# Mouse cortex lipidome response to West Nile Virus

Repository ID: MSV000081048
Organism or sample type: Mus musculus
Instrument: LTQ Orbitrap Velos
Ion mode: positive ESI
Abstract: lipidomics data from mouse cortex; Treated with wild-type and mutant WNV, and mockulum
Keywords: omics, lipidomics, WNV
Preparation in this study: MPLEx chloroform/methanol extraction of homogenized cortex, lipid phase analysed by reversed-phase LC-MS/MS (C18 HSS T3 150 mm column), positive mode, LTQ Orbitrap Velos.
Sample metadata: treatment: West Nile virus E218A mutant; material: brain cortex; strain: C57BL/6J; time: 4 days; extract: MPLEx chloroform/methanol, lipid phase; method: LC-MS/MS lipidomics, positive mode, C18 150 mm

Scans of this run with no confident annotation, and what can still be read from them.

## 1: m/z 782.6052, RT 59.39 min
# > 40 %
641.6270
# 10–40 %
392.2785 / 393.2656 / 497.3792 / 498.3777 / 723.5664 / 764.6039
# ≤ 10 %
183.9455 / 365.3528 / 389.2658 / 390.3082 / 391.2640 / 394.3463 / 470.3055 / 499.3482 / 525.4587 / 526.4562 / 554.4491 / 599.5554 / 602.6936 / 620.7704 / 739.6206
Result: Tentative composition C45H85NO7P+. This scan alone may not settle the call.

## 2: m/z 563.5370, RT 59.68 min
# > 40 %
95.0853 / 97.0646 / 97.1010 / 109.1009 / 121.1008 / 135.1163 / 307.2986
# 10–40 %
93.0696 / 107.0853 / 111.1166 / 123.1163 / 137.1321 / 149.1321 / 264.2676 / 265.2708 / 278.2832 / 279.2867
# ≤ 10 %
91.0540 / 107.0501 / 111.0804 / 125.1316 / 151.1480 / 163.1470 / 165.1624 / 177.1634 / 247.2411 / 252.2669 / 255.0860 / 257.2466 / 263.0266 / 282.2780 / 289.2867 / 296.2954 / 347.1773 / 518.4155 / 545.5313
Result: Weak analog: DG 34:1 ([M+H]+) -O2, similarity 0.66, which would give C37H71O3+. Formula candidates: C37H71O3+ (score 0.60, explains 81%). If right, neutral C37H70O3, [M+H]+. Under C37H71O3+: assigned ions: 307.2986 C21H39O+, 257.2466 C16H33O2+, 151.1480 C11H19+, 149.1321 C11H17+, 137.1321 C10H17+, 135.1163 C10H15+, 125.1316 C9H17+, 123.1163 C9H15+, 121.1008 C9H13+, 111.1166 C8H15+, 111.0804 C7H11O+, 109.1009 C8H13+, 107.0853 C8H11+, 97.1010 C7H13+, 97.0646 C6H9O+, 95.0853 C7H11+, 93.0696 C7H9+, 91.0540 C7H7+.

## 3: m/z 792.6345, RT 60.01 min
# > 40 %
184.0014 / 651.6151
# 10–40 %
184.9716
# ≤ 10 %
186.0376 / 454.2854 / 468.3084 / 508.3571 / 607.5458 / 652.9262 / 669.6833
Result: Tentative composition C44H89NO8P+. What was isolated is the M+2 isotope of that ion.

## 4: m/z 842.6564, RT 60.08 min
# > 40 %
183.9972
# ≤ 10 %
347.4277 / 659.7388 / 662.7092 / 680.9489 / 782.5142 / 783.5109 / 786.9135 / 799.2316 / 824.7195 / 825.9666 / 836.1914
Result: Tentative composition C48H93NO8P+. This scan alone may not settle the call. Much of the strong signal is not assigned to this ion.

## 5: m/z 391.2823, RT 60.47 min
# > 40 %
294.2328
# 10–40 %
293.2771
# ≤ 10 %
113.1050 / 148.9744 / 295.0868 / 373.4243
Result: Tentative composition C24H39O4+.
Structure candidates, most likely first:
  cholic acid, CC(CCC(=O)O)C1CCC2C3C(O)CC4CC(O)CCC4(C)C3CC(O)C12C as [M+H-H2O]+ (0.33)
  Dioctyl Phthalate, CCCCCCCCOC(=O)c1ccccc1C(=O)OCCCCCCCC as [M+H]+ (0.03)
  something else (0.64)
Annotated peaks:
  m/z 294.2328 C22H30+•

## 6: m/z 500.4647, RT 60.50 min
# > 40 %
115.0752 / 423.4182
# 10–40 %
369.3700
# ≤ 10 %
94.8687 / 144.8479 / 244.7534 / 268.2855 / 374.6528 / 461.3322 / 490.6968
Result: Formula candidates: C30H62NO4+ (score 0.71, explains 48%). Under C30H62NO4+: fragments: 423.4182 C28H55O2+, 115.0752 C6H11O2+.

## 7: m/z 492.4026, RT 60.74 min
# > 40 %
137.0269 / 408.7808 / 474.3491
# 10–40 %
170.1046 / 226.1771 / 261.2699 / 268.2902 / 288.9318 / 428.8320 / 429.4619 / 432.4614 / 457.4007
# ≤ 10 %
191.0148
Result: Tentative composition C30H54NO4+. This scan alone may not settle the call.

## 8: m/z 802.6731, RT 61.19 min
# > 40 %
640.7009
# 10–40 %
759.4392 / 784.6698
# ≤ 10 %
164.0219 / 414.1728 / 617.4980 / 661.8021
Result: Tentative composition C46H92NO9+.

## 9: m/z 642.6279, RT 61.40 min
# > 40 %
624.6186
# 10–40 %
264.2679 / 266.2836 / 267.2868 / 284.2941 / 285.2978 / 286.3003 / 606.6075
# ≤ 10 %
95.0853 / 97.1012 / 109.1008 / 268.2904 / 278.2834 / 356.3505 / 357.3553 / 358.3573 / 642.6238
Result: Formula candidates: C40H85NO2P+ (score 0.09, explains 64%). Losses from the precursor: H2O to 624.6186, 2 H2O to 606.6075.

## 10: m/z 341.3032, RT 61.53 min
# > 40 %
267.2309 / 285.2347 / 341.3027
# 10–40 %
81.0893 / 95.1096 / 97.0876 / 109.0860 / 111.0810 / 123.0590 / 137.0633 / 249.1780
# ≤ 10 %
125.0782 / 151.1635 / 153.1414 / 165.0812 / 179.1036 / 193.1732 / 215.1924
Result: The ion is C21H41O3+. This scan alone may not settle the call. Much of the strong signal is not assigned to this ion.

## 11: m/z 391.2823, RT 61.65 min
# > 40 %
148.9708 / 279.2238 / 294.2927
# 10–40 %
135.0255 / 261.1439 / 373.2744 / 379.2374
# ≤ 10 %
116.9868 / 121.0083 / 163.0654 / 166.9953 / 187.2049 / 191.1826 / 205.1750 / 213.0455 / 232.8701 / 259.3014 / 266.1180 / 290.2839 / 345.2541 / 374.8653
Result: Tentative composition C24H39O4+.

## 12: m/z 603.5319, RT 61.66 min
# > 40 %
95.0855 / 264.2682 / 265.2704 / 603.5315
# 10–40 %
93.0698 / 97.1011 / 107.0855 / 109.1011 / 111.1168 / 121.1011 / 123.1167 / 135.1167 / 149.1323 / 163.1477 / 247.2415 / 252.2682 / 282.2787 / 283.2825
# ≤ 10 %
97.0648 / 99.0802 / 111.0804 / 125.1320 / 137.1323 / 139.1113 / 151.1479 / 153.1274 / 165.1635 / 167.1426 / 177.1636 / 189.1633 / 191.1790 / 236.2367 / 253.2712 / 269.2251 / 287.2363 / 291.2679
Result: Tentative composition C39H71O4+. This scan alone may not settle the call.
Annotated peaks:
  m/z 93.0698 C7H9+
  m/z 95.0855 C7H11+
  m/z 97.1011 C7H13+
  m/z 107.0855 C8H11+
  m/z 109.1011 C8H13+
  m/z 111.0804 C7H11O+
  m/z 111.1168 C8H15+
  m/z 121.1011 C9H13+
  m/z 123.1167 C9H15+
  m/z 135.1167 C10H15+
  m/z 137.1323 C10H17+
  m/z 139.1113 C9H15O+
  m/z 149.1323 C11H17+
  m/z 151.1479 C11H19+
  m/z 163.1477 C12H19+
  m/z 165.1635 C12H21+
  m/z 247.2415 C18H31+
  m/z 287.2363 C20H31O+
  m/z 291.2679 C20H35O+
  m/z 603.5315 precursor

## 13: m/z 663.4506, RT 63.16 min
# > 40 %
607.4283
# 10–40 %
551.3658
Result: [M+H]+ of C42H63O4P, probably Tris(2,4-di-tert-butylphenyl)phosphate, CC(C)(C)c1ccc(OP(=O)(Oc2ccc(C(C)(C)C)cc2C(C)(C)C)Oc2ccc(C(C)(C)C)cc2C(C)(C)C)c(C(C)(C)C)c1. This scan alone may not settle the call.
Structure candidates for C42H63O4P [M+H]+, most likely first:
  Tris(2,4-di-tert-butylphenyl)phosphate, CC(C)(C)c1ccc(OP(=O)(Oc2ccc(C(C)(C)C)cc2C(C)(C)C)Oc2ccc(C(C)(C)C)cc2C(C)(C)C)c(C(C)(C)C)c1 (0.74)
  tris(3,5-ditert-butylphenyl) phosphate, CC(C)(C)c1cc(OP(=O)(Oc2cc(C(C)(C)C)cc(C(C)(C)C)c2)Oc2cc(C(C)(C)C)cc(C(C)(C)C)c2)cc(C(C)(C)C)c1 (0.04)
  something else (0.22)
Annotated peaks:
  m/z 551.3658 C35H52O3P+
  m/z 607.4283 C39H60O3P+ (C3H4O lost)

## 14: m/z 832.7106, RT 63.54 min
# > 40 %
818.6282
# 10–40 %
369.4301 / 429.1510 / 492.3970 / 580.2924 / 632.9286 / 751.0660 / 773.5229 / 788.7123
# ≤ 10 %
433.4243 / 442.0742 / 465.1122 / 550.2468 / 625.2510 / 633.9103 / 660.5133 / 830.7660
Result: Tentative composition C48H96NO9+. What was isolated is the M+2 isotope of that ion.

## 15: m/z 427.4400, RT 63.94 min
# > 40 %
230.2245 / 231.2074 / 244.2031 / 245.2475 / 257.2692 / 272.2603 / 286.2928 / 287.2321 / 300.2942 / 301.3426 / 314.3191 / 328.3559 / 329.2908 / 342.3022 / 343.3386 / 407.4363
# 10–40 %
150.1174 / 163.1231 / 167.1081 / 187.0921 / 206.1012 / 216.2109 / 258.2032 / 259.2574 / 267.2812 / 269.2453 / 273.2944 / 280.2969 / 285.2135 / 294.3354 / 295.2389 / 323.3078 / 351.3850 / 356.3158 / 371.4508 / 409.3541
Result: Losses from the precursor: HF to 407.4363. By mass alone: 163.1231 C10H15N2+.
